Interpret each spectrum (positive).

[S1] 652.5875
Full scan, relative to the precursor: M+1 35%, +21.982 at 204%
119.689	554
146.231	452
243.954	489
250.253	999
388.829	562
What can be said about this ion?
Tentative composition C40H78NO5+. Much of the strong signal is not assigned to this ion. RT 16.5 min. Energy setting: 30.

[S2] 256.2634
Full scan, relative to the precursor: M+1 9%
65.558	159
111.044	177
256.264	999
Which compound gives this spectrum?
Tentative composition C16H34NO+. Possibly formed in the source. RT 16.5 min. Energy setting: 30.

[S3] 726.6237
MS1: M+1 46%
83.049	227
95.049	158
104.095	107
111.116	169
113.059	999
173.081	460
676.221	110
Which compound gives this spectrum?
Low-mass fragments fit 113.059 C6H9O2+, 95.049 C6H7O+, 83.049 C5H7O+. No confident formula. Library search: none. RT 16.5 min. Energy setting: 30.

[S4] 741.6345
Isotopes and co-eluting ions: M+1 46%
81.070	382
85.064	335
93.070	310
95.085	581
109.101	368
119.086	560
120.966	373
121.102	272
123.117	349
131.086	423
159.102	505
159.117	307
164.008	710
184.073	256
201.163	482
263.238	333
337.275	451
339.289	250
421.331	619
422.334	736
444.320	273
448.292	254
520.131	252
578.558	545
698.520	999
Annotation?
Ion formula C43H85N2O7+; adduct and structure open. This ion alone may not settle the call. Confidence 0.93. RT 16.5 min. Energy setting: 30.
Peak assignments: 339.289 = C21H39O3+ | 337.275 = C24H35N+• | 201.163 = C15H21+ | 184.073 = C9H12O4+• | 159.117 = C12H15+ | 159.102 = C8H15O3+ | 131.086 = C10H11+ | 123.117 = C9H15+ | 121.102 = C9H13+ | 119.086 = C9H11+ | 109.101 = C8H13+ | 95.085 = C7H11+ | 93.070 = C7H9+ | 85.064 = C5H9O+ | 81.070 = C6H9+

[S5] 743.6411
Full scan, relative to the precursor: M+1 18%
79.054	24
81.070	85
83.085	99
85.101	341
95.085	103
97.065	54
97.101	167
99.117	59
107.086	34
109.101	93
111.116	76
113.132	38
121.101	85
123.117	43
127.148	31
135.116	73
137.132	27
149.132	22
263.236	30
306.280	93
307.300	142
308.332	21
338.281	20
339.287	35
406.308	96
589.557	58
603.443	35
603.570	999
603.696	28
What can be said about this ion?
Low-mass fragments fit 135.116 C10H15+, 121.101 C9H13+, 111.116 C8H15+, 109.101 C8H13+, 99.117 C7H15+, 97.101 C7H13+, 97.065 C6H9O+, 95.085 C7H11+, 85.101 C6H13+, 83.085 C6H11+, 81.070 C6H9+. Candidate ion formulas, none certain: C43H88N2O5P+ (91% of fragment height). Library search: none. RT 16.5 min. Energy setting: 30.

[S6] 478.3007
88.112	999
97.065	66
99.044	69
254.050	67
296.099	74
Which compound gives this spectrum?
Candidate ion formulas, none certain: C23H44NO9+ (87% of fragment height). If C23H44NO9+: fragment formulas: 254.050 C7H12NO9+, 99.044 C5H7O2+, 97.065 C6H9O+. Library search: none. The spectrum may be mixed. RT 16.5 min. Energy setting: 30.

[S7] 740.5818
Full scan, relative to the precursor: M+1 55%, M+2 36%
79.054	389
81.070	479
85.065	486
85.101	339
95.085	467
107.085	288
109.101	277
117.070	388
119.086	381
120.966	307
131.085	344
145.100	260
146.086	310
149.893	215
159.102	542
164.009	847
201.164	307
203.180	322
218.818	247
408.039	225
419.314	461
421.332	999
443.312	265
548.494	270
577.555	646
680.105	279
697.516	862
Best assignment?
Low-mass fragments fit 131.085 C10H11+, 117.070 C9H9+, 109.101 C8H13+, 107.085 C8H11+, 95.085 C7H11+, 85.101 C6H13+, 85.065 C5H9O+, 81.070 C6H9+, 79.054 C6H7+. No confident formula. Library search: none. RT 16.5 min. Energy setting: 30.

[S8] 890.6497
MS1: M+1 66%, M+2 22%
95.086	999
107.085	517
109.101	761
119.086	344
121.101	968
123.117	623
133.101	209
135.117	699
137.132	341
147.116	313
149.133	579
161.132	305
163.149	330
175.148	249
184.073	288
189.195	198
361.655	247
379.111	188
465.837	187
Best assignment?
Low-mass fragments fit 161.132 C12H17+, 137.132 C10H17+, 123.117 C9H15+, 121.101 C9H13+, 119.086 C9H11+, 109.101 C8H13+, 107.085 C8H11+, 95.086 C7H11+. No confident formula. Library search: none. RT 16.4 min. Energy setting: 30.

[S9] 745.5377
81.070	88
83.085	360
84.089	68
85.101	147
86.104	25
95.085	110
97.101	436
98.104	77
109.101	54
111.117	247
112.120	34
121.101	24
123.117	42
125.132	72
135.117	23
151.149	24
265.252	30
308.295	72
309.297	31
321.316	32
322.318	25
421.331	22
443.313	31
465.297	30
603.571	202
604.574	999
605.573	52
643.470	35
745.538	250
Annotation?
Low-mass fragments fit 125.132 C9H17+, 111.117 C8H15+, 109.101 C8H13+, 97.101 C7H13+, 95.085 C7H11+, 85.101 C6H13+, 83.085 C6H11+, 81.070 C6H9+. No confident formula. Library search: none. The spectrum may be mixed. RT 16.4 min. Energy setting: 30.

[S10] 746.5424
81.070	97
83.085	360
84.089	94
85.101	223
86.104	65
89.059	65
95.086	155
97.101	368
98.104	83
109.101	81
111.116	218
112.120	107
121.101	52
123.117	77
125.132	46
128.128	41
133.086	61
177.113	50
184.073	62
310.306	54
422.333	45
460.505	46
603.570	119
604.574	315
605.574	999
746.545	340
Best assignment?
Low-mass fragments fit 133.086 C6H13O3+, 123.117 C9H15+, 121.101 C9H13+, 111.116 C8H15+, 109.101 C8H13+, 97.101 C7H13+, 95.086 C7H11+, 89.059 C4H9O2+, 85.101 C6H13+, 83.085 C6H11+, 81.070 C6H9+. Candidate ion formulas, none certain: C40H76NO11+ (70% of fragment height). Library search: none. The spectrum may be mixed. RT 16.5 min. Energy setting: 30.

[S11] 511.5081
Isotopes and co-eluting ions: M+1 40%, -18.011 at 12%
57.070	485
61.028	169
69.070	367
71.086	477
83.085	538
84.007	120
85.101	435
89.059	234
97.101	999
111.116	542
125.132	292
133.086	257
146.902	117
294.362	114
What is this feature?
C33H67O3+; most likely C33H66O3 as [M+H]+. No structure assigned. Confidence 0.78. RT 16.5 min. Energy setting: 30.
Peak assignments: 125.132 = C9H17+ | 111.116 = C8H15+ | 97.101 = C7H13+ | 85.101 = C6H13+ | 83.085 = C6H11+ | 71.086 = C5H11+ | 69.070 = C5H9+ | 61.028 = C2H5O2+ | 57.070 = C4H9+

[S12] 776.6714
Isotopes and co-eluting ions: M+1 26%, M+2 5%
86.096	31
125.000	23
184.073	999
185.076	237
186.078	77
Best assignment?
[M+H]+ of SM 39:0;O2, C44H91N2O6P. What was isolated is the M+1 isotope of that ion. Confidence 0.92. RT 16.5 min. Energy setting: 30.

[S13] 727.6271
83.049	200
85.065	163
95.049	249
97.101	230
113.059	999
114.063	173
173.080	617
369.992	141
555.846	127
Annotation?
Low-mass fragments fit 113.059 C6H9O2+, 97.101 C7H13+, 95.049 C6H7O+, 85.065 C5H9O+, 83.049 C5H7O+. No confident formula. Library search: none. RT 16.5 min. Energy setting: 30.

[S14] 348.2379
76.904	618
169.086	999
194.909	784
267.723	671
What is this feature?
Tentative composition C17H34NO6+. Much of the strong signal is not assigned to this ion. The spectrum may be mixed. RT 16.5 min. Energy setting: 30.

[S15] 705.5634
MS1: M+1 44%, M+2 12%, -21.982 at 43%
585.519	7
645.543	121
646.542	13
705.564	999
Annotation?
C41H78NaO7+; most likely C41H78O7 as [M+Na]+. No structure assigned. This ion alone may not settle the call. Confidence 0.86. RT 16.5 min. Energy setting: 30.
Peak assignments: 705.564 = C41H78NaO7+ precursor | 585.519 = C37H70NaO3+ loss of C4H8O4

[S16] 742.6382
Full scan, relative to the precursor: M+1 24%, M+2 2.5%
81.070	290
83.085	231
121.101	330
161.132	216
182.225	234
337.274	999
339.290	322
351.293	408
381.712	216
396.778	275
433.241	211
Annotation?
Low-mass fragments fit 121.101 C9H13+, 83.085 C6H11+, 81.070 C6H9+. No confident formula. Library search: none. RT 16.5 min. Energy setting: 30.

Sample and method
Organism: Caenorhabditis elegans
Instrument: Thermo Orbitrap ID-X Tribrid
Time: day 1 adult
Method: positive mode lipidomics, C18
Genotype: wild type
Material: whole worms (day 1 adults)
Medium: NGM plates with OP50, 51 mM NaCl
Run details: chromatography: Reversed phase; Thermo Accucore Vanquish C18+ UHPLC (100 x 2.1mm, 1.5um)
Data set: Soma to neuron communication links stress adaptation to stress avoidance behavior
